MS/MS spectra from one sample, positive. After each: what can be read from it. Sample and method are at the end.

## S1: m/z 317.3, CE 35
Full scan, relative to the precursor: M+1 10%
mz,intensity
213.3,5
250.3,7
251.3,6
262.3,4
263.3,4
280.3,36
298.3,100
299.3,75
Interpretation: Ion formula probably C18H38NO3+. What was isolated is the M+1 isotope of that ion. RT 2017 s.

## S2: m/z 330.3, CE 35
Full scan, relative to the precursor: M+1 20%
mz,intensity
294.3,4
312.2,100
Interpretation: Ion formula C18H36NO4+; adduct and structure open. A better scan would help confirm this. RT 2018 s.

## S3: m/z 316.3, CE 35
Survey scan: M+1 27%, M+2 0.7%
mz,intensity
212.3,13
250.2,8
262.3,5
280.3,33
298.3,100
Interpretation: Ion formula probably C18H38NO3+. A better scan would help confirm this. RT 2019 s.

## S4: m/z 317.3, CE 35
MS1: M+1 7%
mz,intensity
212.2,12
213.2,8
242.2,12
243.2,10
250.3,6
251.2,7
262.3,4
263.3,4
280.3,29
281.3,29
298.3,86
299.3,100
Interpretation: Ion formula probably C18H38NO3+. What was isolated is the M+1 isotope of that ion. RT 2019 s.

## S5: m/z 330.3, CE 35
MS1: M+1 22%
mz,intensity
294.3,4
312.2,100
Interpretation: Ion formula C18H36NO4+; adduct and structure open. A better scan would help confirm this. RT 2019 s.

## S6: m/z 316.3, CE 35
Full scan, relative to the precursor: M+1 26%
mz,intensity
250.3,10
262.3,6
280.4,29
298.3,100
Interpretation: Ion formula probably C18H38NO3+. RT 2021 s.

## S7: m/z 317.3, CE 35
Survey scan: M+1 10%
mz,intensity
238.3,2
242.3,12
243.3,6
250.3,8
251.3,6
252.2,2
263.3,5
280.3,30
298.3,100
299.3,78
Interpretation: Ion formula probably C18H38NO3+. What was isolated is the M+1 isotope of that ion. RT 2021 s.

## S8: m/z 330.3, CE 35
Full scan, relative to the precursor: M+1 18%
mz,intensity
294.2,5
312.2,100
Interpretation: Ion formula C18H36NO4+; adduct and structure open. A better scan would help confirm this. RT 2021 s.

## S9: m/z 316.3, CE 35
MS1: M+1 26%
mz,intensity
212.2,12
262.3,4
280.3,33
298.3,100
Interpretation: Ion formula probably C18H38NO3+. A better scan would help confirm this. RT 2022 s.

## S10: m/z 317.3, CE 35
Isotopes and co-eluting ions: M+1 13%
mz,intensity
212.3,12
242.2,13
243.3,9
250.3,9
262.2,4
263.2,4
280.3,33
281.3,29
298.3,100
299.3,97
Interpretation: Ion formula probably C18H38NO3+. What was isolated is the M+1 isotope of that ion. RT 2022 s.

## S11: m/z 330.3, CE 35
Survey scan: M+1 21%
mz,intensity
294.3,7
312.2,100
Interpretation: Ion formula C18H36NO4+; adduct and structure open. A better scan would help confirm this. RT 2022 s.

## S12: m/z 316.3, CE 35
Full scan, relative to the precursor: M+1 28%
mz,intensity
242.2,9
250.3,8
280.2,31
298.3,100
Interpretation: Ion formula probably C18H38NO3+. A better scan would help confirm this. RT 2024 s.

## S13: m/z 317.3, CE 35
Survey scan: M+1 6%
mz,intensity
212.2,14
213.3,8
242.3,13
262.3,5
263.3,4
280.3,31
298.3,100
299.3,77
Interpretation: Ion formula probably C18H38NO3+. What was isolated is the M+1 isotope of that ion. RT 2024 s.

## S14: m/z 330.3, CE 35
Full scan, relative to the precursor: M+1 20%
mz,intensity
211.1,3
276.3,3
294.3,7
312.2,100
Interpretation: Ion formula probably C18H36NO4+. A better scan would help confirm this. RT 2024 s.

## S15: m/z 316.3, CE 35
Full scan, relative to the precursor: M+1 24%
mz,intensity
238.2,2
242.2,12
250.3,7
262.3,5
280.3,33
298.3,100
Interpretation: Ion formula probably C18H38NO3+. A better scan would help confirm this. RT 2025 s.

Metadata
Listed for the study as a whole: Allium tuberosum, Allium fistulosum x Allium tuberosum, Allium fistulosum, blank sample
Acquired on: LTQ-FT (Thermo Fisher Scientific)
Sample metadata: organism: Allium fistulosum x Allium tuberosum; tissue: leaf; cultivar: Nakamidori
Title: Comaparaive metabolite analysis of three Allium species
